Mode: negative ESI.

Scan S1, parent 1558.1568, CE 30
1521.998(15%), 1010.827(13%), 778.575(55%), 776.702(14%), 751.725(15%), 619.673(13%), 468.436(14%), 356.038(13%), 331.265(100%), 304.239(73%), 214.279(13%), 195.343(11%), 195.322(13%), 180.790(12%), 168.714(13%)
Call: Ion formula probably C90H163N2O14P2-. Another ion of the same compound would help confirm this. It comes off at 6.3 min.

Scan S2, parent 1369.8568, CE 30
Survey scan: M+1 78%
495.578(35%), 416.855(37%), 356.390(38%) C23H50NO-, 304.265(100%) C20H34NO-, 304.224(73%), 273.084(40%) C11H15NO7-•, 235.196(39%), 149.816(31%)
Call: Ion formula probably C68H125N2O25-. Another ion of the same compound would help confirm this. Estimated probability 0.73. It comes off at 6.2 min.

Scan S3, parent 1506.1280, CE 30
780.679(7%), 752.561(50%), 640.695(7%), 468.326(6%), 466.523(7%), 464.318(11%) C30H42NO3-, 305.248(100%) C20H33O2-, 304.268(7%), 304.232(25%), 288.356(5%), 147.004(6%) C3H3N2O5-, 145.690(6%), 145.650(7%), 116.435(5%), 114.337(6%), 79.729(6%)
Call: The ion is C86H159N2O14P2-. Another ion of the same compound would help confirm this. Estimated probability 0.90. It comes off at 6.4 min.

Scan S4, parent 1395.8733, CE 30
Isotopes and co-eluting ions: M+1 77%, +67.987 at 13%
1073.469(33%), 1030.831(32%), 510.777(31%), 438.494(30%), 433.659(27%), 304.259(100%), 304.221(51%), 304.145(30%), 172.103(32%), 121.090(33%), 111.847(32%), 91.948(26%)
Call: Ion formula probably C70H127N2O25-. Another ion of the same compound would help confirm this. Much of the strong signal is not assigned to this ion. It comes off at 6.2 min.

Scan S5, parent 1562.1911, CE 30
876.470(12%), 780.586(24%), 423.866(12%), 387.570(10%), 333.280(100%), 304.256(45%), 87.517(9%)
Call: Ion formula probably C90H167N2O14P2-. Another ion of the same compound would help confirm this. It comes off at 6.8 min.

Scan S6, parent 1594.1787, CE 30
796.593(34%), 333.280(100%) C22H37O2-, 304.252(92%) C19H32N2O-•, 283.265(31%) C18H35O2-, 120.657(18%), 120.423(20%), 97.919(18%), 89.190(20%), 87.556(22%)
Call: Probably PE 40:3, C45H84NO8P, as [2M-H]-. Another ion of the same compound would help confirm this. Estimated probability 0.75. It comes off at 6.5 min.

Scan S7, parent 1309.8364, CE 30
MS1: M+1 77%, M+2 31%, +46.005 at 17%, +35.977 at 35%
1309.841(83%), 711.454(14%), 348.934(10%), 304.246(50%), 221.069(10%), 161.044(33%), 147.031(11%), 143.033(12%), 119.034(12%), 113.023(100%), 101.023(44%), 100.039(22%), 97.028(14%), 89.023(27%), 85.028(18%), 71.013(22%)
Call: C66H121N2O23-; most likely C66H122N2O23 as [M-H]-. No structure assigned. It comes off at 6.2 min.

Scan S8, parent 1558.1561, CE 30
1015.479(24%), 333.907(21%), 331.264(93%) C22H35O2-, 304.233(100%), 99.192(22%)
Call: Tentatively the lipid PE O-40:5 (C45H82NO7P, [2M-H]-). Another ion of the same compound would help confirm this. Estimated probability 0.67. It comes off at 6.3 min.

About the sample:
Sample origin: Homo sapiens
MS platform: Thermo Q Exactive HF hybrid Orbitrap
Genotype: HADHA mutant
Time: 6 days
Material: iPSC-derived cardiomyocytes
Mass range: highmz
Treatment: fatty acid supplementation
Method: reversed phase C18, negative mode
Dataset: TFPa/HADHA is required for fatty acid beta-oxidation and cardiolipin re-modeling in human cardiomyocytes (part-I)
